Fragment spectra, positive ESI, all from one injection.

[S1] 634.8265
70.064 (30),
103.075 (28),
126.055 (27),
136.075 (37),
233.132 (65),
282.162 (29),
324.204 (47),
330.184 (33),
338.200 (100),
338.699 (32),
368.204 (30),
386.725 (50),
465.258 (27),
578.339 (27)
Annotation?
Fragments with one fitting formula: 70.064 C4H8N+. Often a marker: 70.064 (proline immonium); isomers are possible. It comes off at 4.0 min.

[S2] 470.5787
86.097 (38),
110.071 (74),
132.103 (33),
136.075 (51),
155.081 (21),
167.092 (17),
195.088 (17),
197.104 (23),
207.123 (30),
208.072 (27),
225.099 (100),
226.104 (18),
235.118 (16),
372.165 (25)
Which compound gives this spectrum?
Fragments with one fitting formula: 86.097 C5H12N+. Often a marker: 86.097 (leucine or isoleucine immonium); isomers are possible. It comes off at 4.0 min.

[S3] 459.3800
81.070 (2),
89.058 (2),
109.101 (2),
171.061 (2),
212.168 (2),
320.297 (5),
338.306 (13) C21H40NO2+ (C4H11NO3 lost),
339.310 (7),
343.185 (2),
356.317 (100) C21H42NO3+ (C4H9NO2 lost),
357.320 (28),
358.322 (3),
369.194 (2),
387.203 (2)
Identity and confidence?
Tentatively CCCCCCCCC(O)C(O)CCCCCCCC(=O)NCCC[N+](C)(C)CC(=O)[O-] or a related isomer (C25H50N2O5, [M+H]+). Class: Carboxylic acids and derivatives. It comes off at 5.1 min.
Chance of each structure for C25H50N2O5 [M+H]+: CCCCCCCCC(O)C(O)CCCCCCCC(=O)NCCC[N+](C)(C)CC(=O)[O-] 61%; none of these 39%

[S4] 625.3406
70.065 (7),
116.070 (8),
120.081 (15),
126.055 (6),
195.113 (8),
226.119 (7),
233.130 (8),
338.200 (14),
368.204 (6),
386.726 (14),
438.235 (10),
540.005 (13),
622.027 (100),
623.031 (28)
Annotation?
Fragments with one fitting formula: 116.070 C5H10NO2+, 70.065 C4H8N+. It comes off at 3.9 min.

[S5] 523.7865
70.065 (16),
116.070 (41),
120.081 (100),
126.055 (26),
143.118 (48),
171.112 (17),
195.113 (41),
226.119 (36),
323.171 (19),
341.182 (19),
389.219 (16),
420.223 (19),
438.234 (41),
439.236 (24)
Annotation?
Fragments with one fitting formula: 116.070 C5H10NO2+, 70.065 C4H8N+. Often a marker: 70.065 (proline immonium); isomers are possible. It comes off at 3.8 min.

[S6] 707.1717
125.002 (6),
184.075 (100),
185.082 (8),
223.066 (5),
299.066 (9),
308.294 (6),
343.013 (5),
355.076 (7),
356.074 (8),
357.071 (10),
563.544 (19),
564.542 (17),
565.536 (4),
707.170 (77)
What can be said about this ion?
Reads as siloxane background ion. A better scan would help confirm this. It comes off at 9.4 min.

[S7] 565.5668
184.890 (3),
281.298 (15) C18H37N2+,
282.281 (98) C18H36NO+,
283.284 (24),
284.820 (3),
299.307 (23) C18H39N2O+,
300.311 (9),
309.327 (17) C20H41N2+,
310.312 (100) C20H40NO+,
311.316 (26),
312.316 (5),
327.340 (25) C20H43N2O+,
328.341 (4),
565.565 (7) C36H73N2O2+ (precursor)
Which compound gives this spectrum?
Likely N-[2-(hexadecanoylamino)ethyl]octadecanamide, CCCCCCCCCCCCCCCCCC(=O)NCCNC(=O)CCCCCCCCCCCCCCC or a close isomer (C36H72N2O2, [M+H]+). Class: Fatty Acyls. It comes off at 9.7 min.
Chance of each structure for C36H72N2O2 [M+H]+: N-[2-(hexadecanoylamino)ethyl]octadecanamide, CCCCCCCCCCCCCCCCCC(=O)NCCNC(=O)CCCCCCCCCCCCCCC 73%; none of these 27%

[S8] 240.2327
71.086 (1) C5H11+ (C10H19NO lost),
81.070 (1) C6H9+ (C9H21NO lost),
83.086 (1) C6H11+ (C9H19NO lost),
85.101 (3) C6H13+ (C9H17NO lost),
95.085 (7) C7H11+ (C8H19NO lost),
97.101 (1) C7H13+ (C8H17NO lost),
109.101 (5) C8H13+ (C7H17NO lost),
123.117 (2) C9H15+ (C6H15NO lost),
165.164 (1) C12H21+ (C3H9NO lost),
183.175 (12) C12H23O+ (C3H7N lost),
184.179 (1),
240.233 (100) C15H30NO+ (precursor)
Which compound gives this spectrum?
Best ion formula, uncertain: C15H30NO+. It comes off at 5.3 min.

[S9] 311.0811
92.049 (21) C6H6N+ from *c1ccc(N)cc1,
108.044 (45) C6H6NO+,
127.050 (4),
141.053 (3),
154.061 (13) C6H8N3O2+ from *Nc1cc(OC)nc(OC)n1,
155.068 (6),
156.011 (37) C6H6NO2S+ from *S(=O)(=O)c1ccc(N)cc1,
156.077 (100) C6H10N3O2+ from *Nc1cc(OC)nc(OC)n1,
157.080 (6),
173.059 (9),
218.024 (8) C6H8N3O4S+ from *S(=O)(=O)Nc1cc(OC)nc(OC)n1,
230.080 (4),
245.103 (9) C12H13N4O2+ (H2O2S lost),
311.081 (15) C12H15N4O4S+ (precursor)
What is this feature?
Likely Sulfadimethoxine, COc1cc(NS(=O)(=O)c2ccc(N)cc2)nc(OC)n1 (C12H14N4O4S, [M+H]+). Class: Benzene and substituted derivatives. It comes off at 4.0 min.
Chance of each structure for C12H14N4O4S [M+H]+: Sulfadimethoxine, COc1cc(NS(=O)(=O)c2ccc(N)cc2)nc(OC)n1 79%; sulphamoprine, COc1cc(OC)nc(NS(=O)(=O)c2ccc(N)cc2)n1 9%; Sulfadoxine, COc1ncnc(NS(=O)(=O)c2ccc(N)cc2)c1OC 5%; none of these 7%

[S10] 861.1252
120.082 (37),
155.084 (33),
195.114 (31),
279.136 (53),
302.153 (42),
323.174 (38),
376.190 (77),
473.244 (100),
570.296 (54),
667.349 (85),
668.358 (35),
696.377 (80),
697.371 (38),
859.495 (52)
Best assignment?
Unknown. It comes off at 4.5 min.

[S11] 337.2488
95.087 (4),
126.054 (20),
136.074 (2),
155.144 (13) C10H19O+ from *C(=O)CCCCCCCCC,
156.147 (3),
212.203 (100) C13H26NO+ from *CCCNC(=O)CCCCCCCCC,
213.206 (18),
214.208 (2),
234.185 (30),
235.187 (5),
279.243 (81),
280.245 (12),
335.260 (2),
337.248 (22) C17H34N2NaO3+ (precursor)
What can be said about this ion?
Likely 2-[3-(decanoylamino)propyl-dimethylazaniumyl]acetate, CCCCCCCCCC(=O)NCCC[N+](C)(C)CC(=O)[O-] (C17H34N2O3, [M+Na]+). It comes off at 4.7 min.
Chance of each structure for C17H34N2O3 [M+Na]+: 2-[3-(decanoylamino)propyl-dimethylazaniumyl]acetate, CCCCCCCCCC(=O)NCCC[N+](C)(C)CC(=O)[O-] 71%; none of these 29%

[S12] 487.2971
263.047 (46),
264.052 (4),
319.111 (83) C17H20O4P+ (C12H24 lost),
320.116 (13),
375.174 (100) C21H28O4P+ (C8H16 lost),
376.177 (31),
431.236 (6) C25H36O4P+ (C4H8 lost)
Best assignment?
Tentatively CC(C)(C)c1cc2c(c(C(C)(C)C)c1)OP(=O)(O)Oc1c(cc(C(C)(C)C)cc1C(C)(C)C)C2 (C29H43O4P, [M+H]+). Class: Organic phosphoric acids and derivatives. It comes off at 7.7 min.
Chance of each structure for C29H43O4P [M+H]+: CC(C)(C)c1cc2c(c(C(C)(C)C)c1)OP(=O)(O)Oc1c(cc(C(C)(C)C)cc1C(C)(C)C)C2 53%; CC(C)(C)c1ccc2c(C(C)(C)C)c1Cc1c(C(C)(C)C)ccc(c1C(C)(C)C)OP(=O)(O)O2 4%; COP1(=O)Oc2c(cc(C(C)(C)C)cc2C(C)(C)C)-c2cc(C(C)(C)C)cc(C(C)(C)C)c2O1 4%; CC(C)(C)c1cc2c(c(C(C)(C)C)c1)Cc1c(cc(C(C)(C)C)cc1C(C)(C)C)OP(=O)(O)O2 4%; none of these 35%

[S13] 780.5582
125.000 (3),
146.982 (20) C2H5NaO4P+,
184.074 (100),
361.277 (6),
575.505 (5),
577.520 (4),
592.534 (4),
597.488 (15),
598.494 (6),
599.501 (10),
721.484 (11) C39H71NaO8P+ (C3H9N lost),
722.479 (7) C38H70NNaO8P+ (C4H10 lost),
723.499 (7) C39H73NaO8P+ (C3H7N lost),
780.555 (17) C42H80NNaO8P+ (precursor)
Best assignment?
Best ion formula, uncertain: C42H80NNaO8P+. Class: Glycerophospholipids. It comes off at 9.0 min.

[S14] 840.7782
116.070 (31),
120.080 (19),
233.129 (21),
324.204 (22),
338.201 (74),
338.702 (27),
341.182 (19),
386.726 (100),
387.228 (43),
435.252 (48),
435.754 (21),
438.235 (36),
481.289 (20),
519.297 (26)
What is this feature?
Fragments with one fitting formula: 116.070 C5H10NO2+. It comes off at 4.0 min.

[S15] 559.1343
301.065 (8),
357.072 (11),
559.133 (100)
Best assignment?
Reads as siloxane background ion. A better scan would help confirm this. It comes off at 8.4 min.

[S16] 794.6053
95.086 (3),
146.983 (3),
184.074 (100),
185.077 (6),
265.253 (3),
341.310 (4),
342.308 (3),
352.287 (3),
353.290 (3),
605.554 (23) C39H73O4+ (C7H12NO3P lost),
606.556 (72),
607.558 (17),
608.556 (3),
794.598 (5) C46H85NO7P+ (precursor)
Identity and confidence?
C46H85NO7P+; most likely C46H84NO7P as [M+H]+. No structure assigned. Class: Glycerophospholipids. It comes off at 9.1 min.

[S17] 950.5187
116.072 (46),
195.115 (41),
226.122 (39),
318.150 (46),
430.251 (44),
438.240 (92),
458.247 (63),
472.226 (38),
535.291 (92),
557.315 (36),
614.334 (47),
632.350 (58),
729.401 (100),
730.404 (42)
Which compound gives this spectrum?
Fragments with one fitting formula: 116.072 C5H10NO2+. It comes off at 4.3 min.

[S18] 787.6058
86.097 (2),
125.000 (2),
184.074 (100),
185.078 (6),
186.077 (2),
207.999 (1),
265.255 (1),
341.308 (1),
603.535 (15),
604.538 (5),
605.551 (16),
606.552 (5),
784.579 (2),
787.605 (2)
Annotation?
Composition C44H85NO8P+; not identified further. Class: Glycerophospholipids. The selected precursor is its M+1 isotope peak. It comes off at 7.9 min.

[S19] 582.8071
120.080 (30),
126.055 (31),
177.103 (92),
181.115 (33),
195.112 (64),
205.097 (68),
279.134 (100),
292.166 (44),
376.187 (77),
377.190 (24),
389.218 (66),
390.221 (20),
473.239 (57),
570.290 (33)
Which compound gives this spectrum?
Unknown. It comes off at 3.8 min.

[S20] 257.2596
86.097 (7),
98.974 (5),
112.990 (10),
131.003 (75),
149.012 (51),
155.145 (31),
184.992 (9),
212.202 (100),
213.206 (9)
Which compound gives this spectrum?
Composition C15H33N2O+; not identified further. A better scan would help confirm this. Much of the strong signal is not assigned to this ion. It comes off at 4.7 min.

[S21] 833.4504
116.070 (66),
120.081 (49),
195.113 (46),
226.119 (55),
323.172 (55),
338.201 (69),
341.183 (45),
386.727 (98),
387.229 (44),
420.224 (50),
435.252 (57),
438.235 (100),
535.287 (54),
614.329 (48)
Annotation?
Fragments with one fitting formula: 116.070 C5H10NO2+. It comes off at 3.9 min.

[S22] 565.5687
140.067 (1),
281.296 (23) C18H37N2+,
282.280 (98) C18H36NO+,
283.284 (18),
284.291 (2),
299.307 (30) C18H39N2O+,
300.311 (10),
309.328 (22) C20H41N2+,
310.312 (100) C20H40NO+,
311.315 (26),
312.320 (4),
327.338 (26) C20H43N2O+,
328.342 (6),
565.566 (11) C36H73N2O2+ (precursor)
What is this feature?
Likely N-[2-(hexadecanoylamino)ethyl]octadecanamide, CCCCCCCCCCCCCCCCCC(=O)NCCNC(=O)CCCCCCCCCCCCCCC or a close isomer (C36H72N2O2, [M+H]+). Class: Fatty Acyls. It comes off at 9.7 min.
Chance of each structure for C36H72N2O2 [M+H]+: N-[2-(hexadecanoylamino)ethyl]octadecanamide, CCCCCCCCCCCCCCCCCC(=O)NCCNC(=O)CCCCCCCCCCCCCCC 73%; none of these 27%

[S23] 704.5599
85.102 (3),
95.087 (3),
99.119 (3),
109.103 (2),
125.001 (6) C2H6O4P+,
184.074 (100),
185.077 (9),
307.300 (3),
339.290 (11) C21H39O3+,
340.296 (3),
364.260 (3),
563.541 (32) C37H71O3+ (C2H8NO4P lost),
564.547 (11),
565.546 (4)
What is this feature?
Best ion formula, uncertain: C39H79NO7P+. Class: Glycerophospholipids. It comes off at 8.7 min.

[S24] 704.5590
83.084 (3),
86.097 (5) C5H12N+,
95.085 (3),
184.074 (100),
185.076 (7),
279.270 (4),
308.294 (4),
339.290 (12) C21H39O3+,
340.291 (4),
364.267 (3),
563.540 (51) C37H71O3+ (C2H8NO4P lost),
564.544 (25),
565.548 (5),
700.991 (3)
Which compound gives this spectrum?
Best ion formula, uncertain: C39H79NO7P+. Class: Glycerophospholipids. It comes off at 8.8 min.

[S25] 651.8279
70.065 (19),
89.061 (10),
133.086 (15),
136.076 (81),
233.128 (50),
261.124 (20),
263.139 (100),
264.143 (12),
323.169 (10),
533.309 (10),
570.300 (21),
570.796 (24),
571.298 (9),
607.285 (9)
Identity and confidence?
Fragments with one fitting formula: 89.061 C4H9O2+, 70.065 C4H8N+. Often a marker: 70.065 (proline immonium); isomers are possible. It comes off at 4.0 min.

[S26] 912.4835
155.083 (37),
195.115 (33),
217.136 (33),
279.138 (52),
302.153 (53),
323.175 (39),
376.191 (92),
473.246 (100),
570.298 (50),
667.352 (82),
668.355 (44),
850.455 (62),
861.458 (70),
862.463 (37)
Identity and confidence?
Not annotated. It comes off at 4.5 min.

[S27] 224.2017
67.054 (12) C5H7+ (C9H19NO lost),
81.033 (49) C5H5O+ (C9H21N lost),
81.070 (33) C6H9+ (C8H17NO lost),
84.045 (10) C4H6NO+ (C10H20 lost),
95.049 (30) C6H7O+ (C8H19N lost),
98.060 (33) C5H8NO+ (C9H18 lost),
100.112 (11) C6H14N+ (C8H12O lost),
109.101 (22) C8H13+ (C6H13NO lost),
112.075 (11) C6H10NO+ (C8H16 lost),
123.117 (13) C9H15+ (C5H11NO lost),
126.091 (9) C7H12NO+ (C7H14 lost),
151.111 (20) C10H15O+ (C4H11N lost),
168.139 (58) C10H18NO+ (C4H8 lost),
224.202 (100) C14H26NO+ (precursor)
Best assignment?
Likely the lipid FA 10:2 amide of isobutylamine (C14H25NO, [M+H]+). It comes off at 6.4 min.

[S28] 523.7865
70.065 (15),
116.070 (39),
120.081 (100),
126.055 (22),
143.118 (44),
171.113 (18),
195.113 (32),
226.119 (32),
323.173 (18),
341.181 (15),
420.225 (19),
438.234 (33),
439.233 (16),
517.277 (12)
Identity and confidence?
Fragments with one fitting formula: 116.070 C5H10NO2+, 70.065 C4H8N+. Often a marker: 70.065 (proline immonium); isomers are possible. It comes off at 3.8 min.

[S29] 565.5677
281.297 (17) C18H37N2+,
282.281 (100) C18H36NO+,
283.283 (21),
284.286 (3),
299.307 (23) C18H39N2O+,
300.310 (5),
309.328 (15) C20H41N2+,
310.312 (95) C20H40NO+,
311.314 (23),
312.318 (3),
327.338 (22) C20H43N2O+,
328.341 (6),
565.568 (7) C36H73N2O2+ (precursor)
Identity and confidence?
Likely N-[2-(hexadecanoylamino)ethyl]octadecanamide, CCCCCCCCCCCCCCCCCC(=O)NCCNC(=O)CCCCCCCCCCCCCCC or a close isomer (C36H72N2O2, [M+H]+). Class: Fatty Acyls. It comes off at 9.8 min.
Chance of each structure for C36H72N2O2 [M+H]+: N-[2-(hexadecanoylamino)ethyl]octadecanamide, CCCCCCCCCCCCCCCCCC(=O)NCCNC(=O)CCCCCCCCCCCCCCC 73%; none of these 27%

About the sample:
Organism or sample type: Homo sapiens
Acquired on: maXis
Study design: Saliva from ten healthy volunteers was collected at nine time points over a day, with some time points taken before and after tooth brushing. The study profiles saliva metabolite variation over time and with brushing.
Run details: extract: methanol; time: time point 2; treatment: after tooth brushing; material: saliva
Study: SEED - Saliva Metabolomics
Tags: SEED, Saliva
